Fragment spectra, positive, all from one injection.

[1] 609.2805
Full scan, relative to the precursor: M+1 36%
strong (>30%): 397.200 398.276 448.193 449.196 [C27H29O6+] 578.133
medium (5-30%): 195.037 196.150 236.180 365.159 366.285 368.270 369.250 436.223 437.211
weak (<5%): 174.071 224.007 237.205 337.197 414.388 435.374 592.151 593.190
Interpretation: Ion formula probably C33H41N2O9+. A better scan would help confirm this. Retention 47.6 min. Energy setting: 35.

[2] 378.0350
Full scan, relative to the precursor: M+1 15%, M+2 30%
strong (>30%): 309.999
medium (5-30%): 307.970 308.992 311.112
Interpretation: Reads as inorganic or metal-containing ion. A better scan would help confirm this. Retention 47.6 min. Energy setting: 35.

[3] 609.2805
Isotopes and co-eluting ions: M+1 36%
strong (>30%): 397.253 398.223 448.200 449.266 578.291
medium (5-30%): 195.118 [C15H15+] 196.171 [C12H22NO+] 236.108 [C16H14NO+] 365.252 366.245 [C24H32NO2+] 368.171 [C18H26NO7+] 369.300 436.274 437.151 [C20H25N2O9+] 577.484
weak (<5%): 174.138 224.133 237.194 [C14H25N2O+] 337.288 435.344 592.049 593.217
Interpretation: Tentatively Reserpine, COC(=O)C1C2CC3c4[nH]c5cc(OC)ccc5c4CCN3CC2CC(OC(=O)c2cc(OC)c(OC)c(OC)c2)C1OC (C33H40N2O9, [M+H]+). A better scan would help confirm this. Retention 47.6 min. Energy setting: 35.
Chance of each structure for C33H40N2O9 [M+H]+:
  Reserpine, COC(=O)C1C2CC3c4[nH]c5cc(OC)ccc5c4CCN3CC2CC(OC(=O)c2cc(OC)c(OC)c(OC)c2)C1OC: 0.53
  Methoserpidine, COC(=O)C1C2CC3c4[nH]c5ccc(OC)cc5c4CCN3CC2CC(OC(=O)c2cc(OC)c(OC)c(OC)c2)C1OC: 0.07
  not listed: 0.40

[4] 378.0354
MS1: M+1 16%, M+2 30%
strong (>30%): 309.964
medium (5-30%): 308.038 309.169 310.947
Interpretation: Reads as inorganic or metal-containing ion. Retention 47.7 min. Energy setting: 35.

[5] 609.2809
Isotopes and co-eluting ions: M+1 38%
strong (>30%): 397.257 398.247 [C28H32NO+] 448.221 449.239 578.316
medium (5-30%): 195.059 [C5H11N2O6+] 196.204 236.112 [C9H18NO6+] 365.227 366.268 368.209 369.210 436.194 [C22H30NO8+] 437.213 [C30H29O3+] 577.233 592.214
weak (<5%): 237.143 337.295 414.399 434.163 435.273 593.233
Interpretation: Tentatively Reserpine, COC(=O)C1C2CC3c4[nH]c5cc(OC)ccc5c4CCN3CC2CC(OC(=O)c2cc(OC)c(OC)c(OC)c2)C1OC (C33H40N2O9, [M+H]+). A better scan would help confirm this. Retention 47.7 min. Energy setting: 35.
Chance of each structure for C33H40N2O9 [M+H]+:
  Reserpine, COC(=O)C1C2CC3c4[nH]c5cc(OC)ccc5c4CCN3CC2CC(OC(=O)c2cc(OC)c(OC)c(OC)c2)C1OC: 0.52
  Methoserpidine, COC(=O)C1C2CC3c4[nH]c5ccc(OC)cc5c4CCN3CC2CC(OC(=O)c2cc(OC)c(OC)c(OC)c2)C1OC: 0.06
  not listed: 0.42

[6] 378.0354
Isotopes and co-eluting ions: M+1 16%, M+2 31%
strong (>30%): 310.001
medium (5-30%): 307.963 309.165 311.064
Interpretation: Reads as inorganic or metal-containing ion. A better scan would help confirm this. Retention 47.7 min. Energy setting: 35.

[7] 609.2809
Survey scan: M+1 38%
strong (>30%): 397.236 398.264 448.205 449.230 578.266
medium (5-30%): 195.048 196.077 [C13H10NO+] 236.145 [C17H18N+] 365.228 366.273 368.223 [C23H30NO3+] 369.204 436.185 437.256 577.376
weak (<5%): 174.166 224.172 237.169 381.339 435.146 592.275 593.223
Interpretation: Ion formula probably C33H41N2O9+. A better scan would help confirm this. Retention 47.7 min. Energy setting: 35.

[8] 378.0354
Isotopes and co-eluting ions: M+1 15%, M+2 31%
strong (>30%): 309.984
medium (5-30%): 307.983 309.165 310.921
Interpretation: Reads as inorganic or metal-containing ion. Retention 47.7 min. Energy setting: 35.

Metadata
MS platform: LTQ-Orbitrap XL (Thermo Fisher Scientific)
This injection: blank or medium control
Project: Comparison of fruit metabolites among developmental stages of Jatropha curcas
